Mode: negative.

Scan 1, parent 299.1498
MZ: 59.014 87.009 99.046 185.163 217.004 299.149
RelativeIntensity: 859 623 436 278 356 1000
Tentative composition C15H23O6-. The spectrum may be mixed. Elutes at 14.0 min. Energy setting: 30.
Assigned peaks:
- m/z 299.149 C15H23O6- (precursor)
- m/z 99.046 C5H7O2-
- m/z 87.009 C3H3O3-
- m/z 59.014 C2H3O2-

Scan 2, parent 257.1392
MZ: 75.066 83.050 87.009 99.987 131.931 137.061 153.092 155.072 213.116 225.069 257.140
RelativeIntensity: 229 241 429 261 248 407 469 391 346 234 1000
The ion is C13H21O5-. A better scan would help confirm this. The spectrum may be mixed. Elutes at 14.0 min. Energy setting: 30.
Assigned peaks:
- m/z 257.140 C13H21O5- (precursor)
- m/z 155.072 C8H11O3-
- m/z 153.092 C9H13O2-
- m/z 137.061 C8H9O2-
- m/z 87.009 C3H3O3-
- m/z 83.050 C5H7O-

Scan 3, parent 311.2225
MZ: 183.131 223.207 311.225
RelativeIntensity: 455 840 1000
Tentative composition C18H31O4-. A better scan would help confirm this. The spectrum may be mixed. Elutes at 14.0 min. Energy setting: 30.
Assigned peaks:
- m/z 311.225 C18H31O4- (precursor)
- m/z 223.207 C15H27O- (loss of C3H4O3)

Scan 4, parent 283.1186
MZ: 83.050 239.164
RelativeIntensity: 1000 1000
The ion is C14H19O6-. A better scan would help confirm this. The spectrum may be mixed. Elutes at 14.0 min. Energy setting: 30.
Assigned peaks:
- m/z 83.050 C5H7O-

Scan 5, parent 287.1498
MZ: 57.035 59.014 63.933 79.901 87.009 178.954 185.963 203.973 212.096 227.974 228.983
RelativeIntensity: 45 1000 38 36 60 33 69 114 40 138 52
Tentative composition C14H23O6-. The spectrum may be mixed. Elutes at 14.0 min. Energy setting: 30.
Assigned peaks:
- m/z 87.009 C3H3O3-
- m/z 59.014 C2H3O2-
- m/z 57.035 C3H5O-

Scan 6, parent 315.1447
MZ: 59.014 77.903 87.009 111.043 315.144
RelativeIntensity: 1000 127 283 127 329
The ion is C15H23O7-. A better scan would help confirm this. The spectrum may be mixed. Elutes at 14.0 min. Energy setting: 30.
Assigned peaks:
- m/z 315.144 C15H23O7- (precursor)
- m/z 87.009 C3H3O3-
- m/z 59.014 C2H3O2-

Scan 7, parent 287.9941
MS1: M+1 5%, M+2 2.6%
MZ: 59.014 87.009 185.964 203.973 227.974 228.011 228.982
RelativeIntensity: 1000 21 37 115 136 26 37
Candidate ion formulas, none certain: C8H8N3O5P2-, score 0.66; C6H11NO8PS-, score 0.25. If right, neutral C8H9N3O5P2, [M-H]-. If C8H8N3O5P2-: main product ions: 227.974 C6H4N3O3P2-, 203.973 C4H4N3O3P2-, 59.014 C2H3O2-. Losses from the precursor: C2H4O2 to 227.974. Elutes at 14.0 min. Energy setting: 30.

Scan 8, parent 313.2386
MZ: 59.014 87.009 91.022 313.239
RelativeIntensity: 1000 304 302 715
Tentative composition C18H33O4-. The spectrum may be mixed. Elutes at 14.0 min. Energy setting: 30.
Assigned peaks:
- m/z 313.239 C18H33O4- (precursor)
- m/z 87.009 C3H3O3-
- m/z 59.014 C2H3O2-

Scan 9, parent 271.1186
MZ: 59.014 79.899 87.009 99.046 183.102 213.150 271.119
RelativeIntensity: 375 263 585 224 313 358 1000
Tentative composition C13H19O6-. The spectrum may be mixed. Elutes at 14.0 min. Energy setting: 30.
Assigned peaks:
- m/z 271.119 C13H19O6- (precursor)
- m/z 183.102 C10H15O3- (loss of C3H4O3)
- m/z 99.046 C5H7O2-
- m/z 87.009 C3H3O3-
- m/z 59.014 C2H3O2-

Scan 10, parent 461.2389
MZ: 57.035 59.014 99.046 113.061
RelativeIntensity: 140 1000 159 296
Tentative composition C22H37O10-. The spectrum may be mixed. Elutes at 14.0 min. Energy setting: 30.
Assigned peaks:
- m/z 113.061 C6H9O2-
- m/z 99.046 C5H7O2-
- m/z 59.014 C2H3O2-
- m/z 57.035 C3H5O-

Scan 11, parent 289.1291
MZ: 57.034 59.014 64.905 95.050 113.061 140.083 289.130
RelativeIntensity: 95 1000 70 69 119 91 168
Tentative composition C13H21O7-. The spectrum may be mixed. Elutes at 14.0 min. Energy setting: 30.
Assigned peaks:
- m/z 289.130 C13H21O7- (precursor)
- m/z 113.061 C6H9O2-
- m/z 95.050 C6H7O-
- m/z 59.014 C2H3O2-
- m/z 57.034 C3H5O-

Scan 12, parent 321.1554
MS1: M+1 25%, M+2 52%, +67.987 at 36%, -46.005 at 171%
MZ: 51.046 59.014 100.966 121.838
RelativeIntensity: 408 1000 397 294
The ion is C14H25O8-. A better scan would help confirm this. Elutes at 13.9 min. Energy setting: 30.

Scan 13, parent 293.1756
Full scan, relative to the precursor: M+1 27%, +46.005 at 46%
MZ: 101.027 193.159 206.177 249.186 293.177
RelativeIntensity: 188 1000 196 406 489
Ion C17H25O4-, likely [M-H]- of C17H26O4; structure open. Elutes at 14.0 min. Energy setting: 30.
Assigned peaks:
- m/z 293.177 C17H25O4- (precursor)
- m/z 249.186 C16H25O2- (loss of CO2)
- m/z 193.159 C13H21O-

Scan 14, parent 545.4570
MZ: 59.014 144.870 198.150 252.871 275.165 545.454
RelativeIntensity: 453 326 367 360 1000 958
Tentative composition C35H61O4-. A better scan would help confirm this. The spectrum may be mixed. Elutes at 14.0 min. Energy setting: 30.
Assigned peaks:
- m/z 545.454 C35H61O4- (precursor)
- m/z 275.165 C17H23O3-
- m/z 59.014 C2H3O2-

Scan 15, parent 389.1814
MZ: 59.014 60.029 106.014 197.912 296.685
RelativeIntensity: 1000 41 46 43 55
Tentative composition C18H29O9-. The spectrum may be mixed. Elutes at 14.0 min. Energy setting: 30.
Assigned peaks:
- m/z 59.014 C2H3O2-

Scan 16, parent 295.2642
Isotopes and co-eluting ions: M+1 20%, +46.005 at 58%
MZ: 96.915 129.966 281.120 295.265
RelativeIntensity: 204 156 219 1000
The ion is C19H35O2-. May be an in-source fragment. Elutes at 14.0 min. Energy setting: 30.

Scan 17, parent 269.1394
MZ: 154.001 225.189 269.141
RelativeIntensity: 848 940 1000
Tentative composition C14H21O5-. A better scan would help confirm this. The spectrum may be mixed. Elutes at 14.0 min. Energy setting: 30.

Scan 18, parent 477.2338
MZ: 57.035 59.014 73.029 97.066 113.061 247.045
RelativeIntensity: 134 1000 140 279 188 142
Tentative composition C22H37O11-. The spectrum may be mixed. Elutes at 14.0 min. Energy setting: 30.
Assigned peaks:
- m/z 247.045 C9H11O8-
- m/z 113.061 C6H9O2-
- m/z 97.066 C6H9O-
- m/z 73.029 C3H5O2-
- m/z 59.014 C2H3O2-
- m/z 57.035 C3H5O-

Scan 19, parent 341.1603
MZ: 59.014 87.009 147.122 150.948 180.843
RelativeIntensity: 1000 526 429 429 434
Tentative composition C17H25O7-. The spectrum may be mixed. Elutes at 14.0 min. Energy setting: 30.
Assigned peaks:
- m/z 87.009 C3H3O3-
- m/z 59.014 C2H3O2-

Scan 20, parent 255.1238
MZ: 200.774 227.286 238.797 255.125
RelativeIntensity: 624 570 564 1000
The ion is C13H19O5-. A better scan would help confirm this. The spectrum may be mixed. Elutes at 14.0 min. Energy setting: 30.

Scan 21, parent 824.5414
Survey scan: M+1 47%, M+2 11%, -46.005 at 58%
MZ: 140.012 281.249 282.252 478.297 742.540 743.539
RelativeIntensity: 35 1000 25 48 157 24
Tentative composition C43H80NNaO10P-. This ion alone may not settle the call. Elutes at 14.0 min. Energy setting: 30.
Assigned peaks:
- m/z 742.540 C41H77NO8P- (loss of C2H3NaO2)
- m/z 281.249 C18H33O2-

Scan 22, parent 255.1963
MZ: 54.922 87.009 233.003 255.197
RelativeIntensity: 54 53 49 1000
Tentative composition C15H27O3-. The spectrum may be mixed. Elutes at 14.0 min. Energy setting: 30.

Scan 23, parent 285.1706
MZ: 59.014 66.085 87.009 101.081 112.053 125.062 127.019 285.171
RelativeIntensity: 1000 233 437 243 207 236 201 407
Tentative composition C15H25O5-. The spectrum may be mixed. Elutes at 14.0 min. Energy setting: 30.
Assigned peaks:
- m/z 285.171 C15H25O5- (precursor)
- m/z 87.009 C3H3O3-
- m/z 59.014 C2H3O2-

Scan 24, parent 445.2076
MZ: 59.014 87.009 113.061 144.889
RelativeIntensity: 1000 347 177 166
Tentative composition C21H33O10-. The spectrum may be mixed. Elutes at 14.0 min. Energy setting: 30.
Assigned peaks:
- m/z 113.061 C6H9O2-
- m/z 87.009 C3H3O3-
- m/z 59.014 C2H3O2-

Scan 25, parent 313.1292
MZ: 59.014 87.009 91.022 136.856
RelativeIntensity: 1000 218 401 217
Tentative composition C15H21O7-. A better scan would help confirm this. The spectrum may be mixed. Elutes at 14.0 min. Energy setting: 30.
Assigned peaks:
- m/z 87.009 C3H3O3-
- m/z 59.014 C2H3O2-

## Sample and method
Source: Caenorhabditis elegans
Instrument: Thermo Orbitrap ID-X Tribrid
Method: negative mode lipidomics, C18
Time: day 1 adult
Material: whole worms (day 1 adults)
Genotype: osm-8(dr170) ptr-23(dr180) double mutant
Medium: NGM plates with OP50, 51 mM NaCl
This injection: sample source: C.Elegans tissue
Project: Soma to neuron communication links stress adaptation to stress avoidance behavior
